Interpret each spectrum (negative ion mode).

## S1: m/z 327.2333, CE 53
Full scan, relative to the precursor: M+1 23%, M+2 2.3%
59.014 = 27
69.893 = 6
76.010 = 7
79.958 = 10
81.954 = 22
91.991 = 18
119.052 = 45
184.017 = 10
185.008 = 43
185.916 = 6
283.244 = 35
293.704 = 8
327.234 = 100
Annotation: Losses from the precursor: CO2 to 283.244. Formula: undetermined. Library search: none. Eluted at 0.9 min.

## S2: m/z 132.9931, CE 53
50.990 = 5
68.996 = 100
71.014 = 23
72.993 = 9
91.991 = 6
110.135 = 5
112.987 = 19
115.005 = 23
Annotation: Formula: undetermined. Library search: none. The spectrum may be mixed. Eluted at 0.6 min.

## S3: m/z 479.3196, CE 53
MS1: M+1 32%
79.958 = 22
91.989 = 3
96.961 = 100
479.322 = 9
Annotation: Likely formula C28H48O4S ([M-H]-, ion C28H47O4S-). Likely class: Steroids and steroid derivatives. Eluted at 0.9 min.
Peak assignments: 96.961 = HO4S- | 479.322 = precursor

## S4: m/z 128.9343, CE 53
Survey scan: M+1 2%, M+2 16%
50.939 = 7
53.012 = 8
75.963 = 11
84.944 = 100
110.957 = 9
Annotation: Likely inorganic or metal-containing ion. Eluted at 0.6 min.

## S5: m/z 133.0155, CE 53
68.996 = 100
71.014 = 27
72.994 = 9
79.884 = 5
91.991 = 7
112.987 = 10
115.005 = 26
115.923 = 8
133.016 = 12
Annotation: Tentative composition C5HN4O-. A better scan would help confirm this. Much of the strong signal is not assigned to this ion. The spectrum may be mixed. Eluted at 0.6 min.

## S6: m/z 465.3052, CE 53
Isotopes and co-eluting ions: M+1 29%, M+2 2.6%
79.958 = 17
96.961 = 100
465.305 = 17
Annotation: Likely cholesterol sulfate, CC(C)CCCC(C)C1CCC2C3CC=C4CC(OS(=O)(=O)O)CCC4(C)C3CCC12C or a close isomer (C27H46O4S, [M-H]-). Likely class: Steroids and steroid derivatives. A better scan would help confirm this. Eluted at 0.8 min.
Chance of each structure for C27H46O4S [M-H]-: cholesterol sulfate, CC(C)CCCC(C)C1CCC2C3CC=C4CC(OS(=O)(=O)O)CCC4(C)C3CCC12C, p=0.38 | 5a-cholest-7-en-3b-ol sulfate, CC(C)CCCC(C)C1CCC2C3=CCC4CC(OS(=O)(=O)O)CCC4(C)C3CCC21C, p=0.11 | not listed, p=0.51
Peak assignments: 96.961 = HO4S- | 465.305 = precursor

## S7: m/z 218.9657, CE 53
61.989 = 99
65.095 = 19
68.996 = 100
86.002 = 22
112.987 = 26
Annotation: Tentative composition C3H2ClF6O2-. A better scan would help confirm this. Much of the strong signal is not assigned to this ion. Eluted at 0.8 min.

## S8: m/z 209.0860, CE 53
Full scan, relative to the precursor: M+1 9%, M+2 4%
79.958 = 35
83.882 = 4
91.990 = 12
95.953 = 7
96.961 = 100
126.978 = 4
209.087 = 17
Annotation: Likely inorganic or metal-containing ion. Eluted at 0.9 min.

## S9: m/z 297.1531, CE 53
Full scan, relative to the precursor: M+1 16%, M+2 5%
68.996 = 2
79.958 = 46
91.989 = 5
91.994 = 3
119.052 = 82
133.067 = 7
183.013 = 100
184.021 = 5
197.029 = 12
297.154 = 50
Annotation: [M-H]- of C16H26O3S; a weak lead is 4-decan-3-ylbenzenesulfonic acid, CCCCCCCC(CC)c1ccc(S(=O)(=O)O)cc1 or something close to it. Likely class: Benzene and substituted derivatives. Eluted at 1.0 min.
Chance of each structure for C16H26O3S [M-H]-: 4-decan-3-ylbenzenesulfonic acid, CCCCCCCC(CC)c1ccc(S(=O)(=O)O)cc1, p=0.26 | 4-decan-5-ylbenzenesulfonic acid, CCCCCC(CCCC)c1ccc(S(=O)(=O)O)cc1, p=0.13 | C10-LAS, CCCCCCC(CCC)c1ccc(S(=O)(=O)O)cc1, p=0.10 | 4-decan-2-ylbenzenesulfonic acid, CCCCCCCCC(C)c1ccc(S(=O)(=O)O)cc1, p=0.09 | not listed, p=0.42
Peak assignments: 183.013 = C8H7O3S- | 197.029 = C9H9O3S- | 297.154 = precursor

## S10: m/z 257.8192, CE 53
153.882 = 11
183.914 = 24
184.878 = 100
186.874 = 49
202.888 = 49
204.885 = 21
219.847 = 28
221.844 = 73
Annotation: Likely inorganic or metal-containing ion. Eluted at 0.6 min.

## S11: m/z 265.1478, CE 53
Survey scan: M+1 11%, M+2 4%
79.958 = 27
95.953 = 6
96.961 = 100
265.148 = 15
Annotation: Likely inorganic or metal-containing ion. A better scan would help confirm this. Eluted at 0.9 min.

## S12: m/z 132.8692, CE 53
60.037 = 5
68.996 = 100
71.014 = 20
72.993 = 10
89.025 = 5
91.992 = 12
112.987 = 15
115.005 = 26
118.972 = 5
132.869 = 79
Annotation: Formula: undetermined. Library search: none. The spectrum may be mixed. Eluted at 0.6 min.

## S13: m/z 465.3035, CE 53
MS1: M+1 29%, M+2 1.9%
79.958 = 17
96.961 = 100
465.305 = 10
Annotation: Likely cholesterol sulfate, CC(C)CCCC(C)C1CCC2C3CC=C4CC(OS(=O)(=O)O)CCC4(C)C3CCC12C or a close isomer (C27H46O4S, [M-H]-). Likely class: Steroids and steroid derivatives. A better scan would help confirm this. Eluted at 0.8 min.
Chance of each structure for C27H46O4S [M-H]-: cholesterol sulfate, CC(C)CCCC(C)C1CCC2C3CC=C4CC(OS(=O)(=O)O)CCC4(C)C3CCC12C, p=0.38 | 5a-cholest-7-en-3b-ol sulfate, CC(C)CCCC(C)C1CCC2C3=CCC4CC(OS(=O)(=O)O)CCC4(C)C3CCC21C, p=0.11 | not listed, p=0.51
Peak assignments: 96.961 = HO4S- | 465.305 = precursor

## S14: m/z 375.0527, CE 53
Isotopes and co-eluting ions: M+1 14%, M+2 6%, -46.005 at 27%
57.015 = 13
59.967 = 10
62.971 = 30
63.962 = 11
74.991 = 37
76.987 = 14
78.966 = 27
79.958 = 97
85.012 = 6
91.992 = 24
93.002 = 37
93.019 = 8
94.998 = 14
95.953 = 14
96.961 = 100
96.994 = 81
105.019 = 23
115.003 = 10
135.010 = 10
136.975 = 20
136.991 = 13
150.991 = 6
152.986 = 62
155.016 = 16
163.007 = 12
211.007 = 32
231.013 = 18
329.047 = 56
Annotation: Losses from the precursor: CH2O2 to 329.047. Formula: undetermined. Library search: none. Eluted at 0.9 min.

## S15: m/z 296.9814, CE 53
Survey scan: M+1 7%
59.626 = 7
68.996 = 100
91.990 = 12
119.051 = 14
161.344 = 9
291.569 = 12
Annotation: Composition C5H4F6NaO6-; not identified further. This ion alone may not settle the call. Eluted at 0.7 min.

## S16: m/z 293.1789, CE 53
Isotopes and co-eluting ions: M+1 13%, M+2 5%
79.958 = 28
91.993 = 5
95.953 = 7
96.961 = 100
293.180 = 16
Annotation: [M-H]- of C14H30O4S; a weak lead is Myristyl sulfate, CCCCCCCCCCCCCCOS(=O)(=O)O or something close to it. Likely class: Organic sulfuric acids and derivatives. A better scan would help confirm this. Eluted at 0.8 min.
Chance of each structure for C14H30O4S [M-H]-: Myristyl sulfate, CCCCCCCCCCCCCCOS(=O)(=O)O, p=0.42 | sodium-tetradecyl-sulfate, CCCCC(CC)CCC(CC(C)C)OS(=O)(=O)O, p=0.13 | 7-methyltridecyl hydrogen sulfate, CCCCCCC(C)CCCCCCOS(=O)(=O)O, p=0.06 | 5-methyltridecyl hydrogen sulfate, CCCCCCCCC(C)CCCCOS(=O)(=O)O, p=0.04 | 6-methyltridecyl hydrogen sulfate, CCCCCCCC(C)CCCCCOS(=O)(=O)O, p=0.04 | not listed, p=0.31
Peak assignments: 96.961 = HO4S- | 293.180 = precursor

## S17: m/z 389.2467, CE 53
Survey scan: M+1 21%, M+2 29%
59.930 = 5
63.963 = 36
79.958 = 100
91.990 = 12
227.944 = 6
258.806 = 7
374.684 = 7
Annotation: Ranked ion formulas (unconfirmed): C19H37N2O4S- (score 0.14, explains 54%). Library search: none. Eluted at 0.9 min.

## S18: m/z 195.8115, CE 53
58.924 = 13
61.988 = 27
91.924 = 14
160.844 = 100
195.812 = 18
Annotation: Likely inorganic or metal-containing ion. Eluted at 0.6 min.

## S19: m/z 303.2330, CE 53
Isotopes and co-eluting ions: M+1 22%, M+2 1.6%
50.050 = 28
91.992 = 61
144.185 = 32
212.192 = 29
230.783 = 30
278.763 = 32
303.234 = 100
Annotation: Tentative composition C20H31O2-. A better scan would help confirm this. Much of the strong signal is not assigned to this ion. Eluted at 0.9 min.

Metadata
Mass spectrometer: Thermo Q Exactive Orbitrap
Run details: run type: pooled QC; material: Duodenum; sample source: Quality Control; chromatography: HILIC; Merck SeQuant ZIC-HILIC (150 x 2.1 mm, 5 µm)
Data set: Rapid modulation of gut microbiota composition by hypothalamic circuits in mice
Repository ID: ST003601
